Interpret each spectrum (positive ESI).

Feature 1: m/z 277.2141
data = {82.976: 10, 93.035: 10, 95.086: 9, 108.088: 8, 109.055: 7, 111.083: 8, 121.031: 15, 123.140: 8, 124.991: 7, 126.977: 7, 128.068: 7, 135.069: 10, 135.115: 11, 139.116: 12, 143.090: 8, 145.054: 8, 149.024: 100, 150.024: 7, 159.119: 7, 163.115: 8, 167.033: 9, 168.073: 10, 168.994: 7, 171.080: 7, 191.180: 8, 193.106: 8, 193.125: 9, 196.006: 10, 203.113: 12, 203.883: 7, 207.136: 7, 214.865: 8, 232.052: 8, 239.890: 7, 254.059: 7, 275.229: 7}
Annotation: Ion formula probably C18H29O2+. This scan alone may not settle the call. Some main peaks are unassigned, so the spectrum may be mixed. Elutes at 477 s.

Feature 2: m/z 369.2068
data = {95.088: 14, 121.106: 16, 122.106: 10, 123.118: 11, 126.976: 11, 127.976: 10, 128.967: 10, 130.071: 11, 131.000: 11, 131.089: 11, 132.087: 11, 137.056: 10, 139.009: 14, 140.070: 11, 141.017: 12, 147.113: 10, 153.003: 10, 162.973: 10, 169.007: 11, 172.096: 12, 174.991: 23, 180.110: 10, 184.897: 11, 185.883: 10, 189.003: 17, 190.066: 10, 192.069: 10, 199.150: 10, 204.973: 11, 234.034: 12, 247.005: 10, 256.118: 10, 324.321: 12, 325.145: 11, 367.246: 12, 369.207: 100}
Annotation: Ion formula probably C18H34NaO4S+. Another ion of the same compound would help confirm this. Some main peaks are unassigned, so the spectrum may be mixed. Elutes at 481 s.

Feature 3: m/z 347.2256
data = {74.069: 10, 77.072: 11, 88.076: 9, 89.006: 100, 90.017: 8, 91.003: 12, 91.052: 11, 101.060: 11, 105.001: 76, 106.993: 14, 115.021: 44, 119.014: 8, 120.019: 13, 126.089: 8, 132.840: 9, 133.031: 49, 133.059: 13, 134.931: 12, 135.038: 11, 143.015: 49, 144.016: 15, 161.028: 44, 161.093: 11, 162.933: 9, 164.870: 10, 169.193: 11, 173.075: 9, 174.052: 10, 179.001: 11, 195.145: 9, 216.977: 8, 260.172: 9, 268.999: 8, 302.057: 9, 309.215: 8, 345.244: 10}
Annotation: Ion formula probably C18H35O4S+. (p = 0.59). Elutes at 483 s.
Candidates for C18H34O4S [M+H]+, with the chance of each: 3-(3-dodecoxy-3-oxopropyl)sulfanylpropanoic acid, CCCCCCCCCCCCOC(=O)CCSCCC(=O)O, p=4% | 3-[3-(10-methylundecoxy)-3-oxopropyl]sulfanylpropanoic acid, CC(C)CCCCCCCCCOC(=O)CCSCCC(=O)O, p=4% | CCC(CC)COC(=O)CCSCCC(=O)OCC(CC)CC, p=3% | something else, p=89%

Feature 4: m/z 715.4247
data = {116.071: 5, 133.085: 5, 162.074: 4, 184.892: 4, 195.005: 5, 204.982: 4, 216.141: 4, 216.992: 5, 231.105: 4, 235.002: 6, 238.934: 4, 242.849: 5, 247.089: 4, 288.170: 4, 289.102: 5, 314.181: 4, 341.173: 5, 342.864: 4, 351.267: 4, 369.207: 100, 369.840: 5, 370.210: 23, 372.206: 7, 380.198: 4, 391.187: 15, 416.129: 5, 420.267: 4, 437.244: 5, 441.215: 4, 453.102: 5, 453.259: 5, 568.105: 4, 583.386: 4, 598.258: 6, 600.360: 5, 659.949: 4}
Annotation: Ion formula probably C36H68NaO8S2+. Another ion of the same compound would help confirm this. (p = 0.60). Elutes at 484 s.

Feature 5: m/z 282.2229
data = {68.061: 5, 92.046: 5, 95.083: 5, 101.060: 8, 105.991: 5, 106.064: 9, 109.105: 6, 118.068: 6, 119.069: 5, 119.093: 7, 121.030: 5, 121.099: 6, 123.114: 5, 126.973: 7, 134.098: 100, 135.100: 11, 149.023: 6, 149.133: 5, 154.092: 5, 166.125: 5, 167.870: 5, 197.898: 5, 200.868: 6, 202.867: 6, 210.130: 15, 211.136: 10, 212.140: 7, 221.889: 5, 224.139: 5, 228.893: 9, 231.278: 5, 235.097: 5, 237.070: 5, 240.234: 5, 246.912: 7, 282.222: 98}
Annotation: [M+H]+ of C20H27N; probably DBDPA, CC(C)(C)c1ccc(Nc2ccc(C(C)(C)C)cc2)cc1 or a near isomer. (p = 0.72). Elutes at 513 s.
Candidates for C20H27N [M+H]+, with the chance of each: DBDPA, CC(C)(C)c1ccc(Nc2ccc(C(C)(C)C)cc2)cc1, p=47% | N-phenyl-4-(2,4,4-trimethylpentan-2-yl)aniline, CC(C)(C)CC(C)(C)c1ccc(Nc2ccccc2)cc1, p=12% | something else, p=41%

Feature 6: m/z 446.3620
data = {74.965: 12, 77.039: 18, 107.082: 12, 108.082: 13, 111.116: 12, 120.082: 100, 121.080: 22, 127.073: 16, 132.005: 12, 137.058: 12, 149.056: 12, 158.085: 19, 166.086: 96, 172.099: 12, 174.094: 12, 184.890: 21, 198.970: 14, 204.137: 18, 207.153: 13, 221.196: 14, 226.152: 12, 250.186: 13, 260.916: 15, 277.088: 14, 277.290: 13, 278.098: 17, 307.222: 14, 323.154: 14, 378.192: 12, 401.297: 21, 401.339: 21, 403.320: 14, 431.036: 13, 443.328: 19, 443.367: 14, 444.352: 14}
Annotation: Precursor loses CH3NO to 401.339. C28H48NO3+; most likely C28H47NO3 as [M+H]+. No structure assigned. Elutes at 560 s.

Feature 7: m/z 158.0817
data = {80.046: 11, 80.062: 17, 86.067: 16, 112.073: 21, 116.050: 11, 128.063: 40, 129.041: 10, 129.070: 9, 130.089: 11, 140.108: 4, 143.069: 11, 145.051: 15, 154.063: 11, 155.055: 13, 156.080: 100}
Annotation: Ion formula probably C7H12NO3+. This scan alone may not settle the call. Some main peaks are unassigned, so the spectrum may be mixed. Elutes at 612 s.

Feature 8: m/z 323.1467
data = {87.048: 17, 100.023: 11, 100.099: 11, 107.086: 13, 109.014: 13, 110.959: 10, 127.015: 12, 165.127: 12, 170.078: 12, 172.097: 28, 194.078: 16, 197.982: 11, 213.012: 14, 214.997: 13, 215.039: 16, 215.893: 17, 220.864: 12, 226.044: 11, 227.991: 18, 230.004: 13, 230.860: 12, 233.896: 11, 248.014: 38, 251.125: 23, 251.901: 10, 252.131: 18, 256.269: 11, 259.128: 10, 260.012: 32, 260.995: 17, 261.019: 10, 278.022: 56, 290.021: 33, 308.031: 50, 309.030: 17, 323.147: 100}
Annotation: Low-mass fragments fit 107.086 C8H11+. Elutes at 664 s.

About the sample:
Source given for the study: environmental samples
MS platform: maXis
Preparation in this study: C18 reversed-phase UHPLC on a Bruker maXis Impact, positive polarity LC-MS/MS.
Material: bacterial isolate
Setting: cave
Study: Cave Bacteria Metabolic Profiling
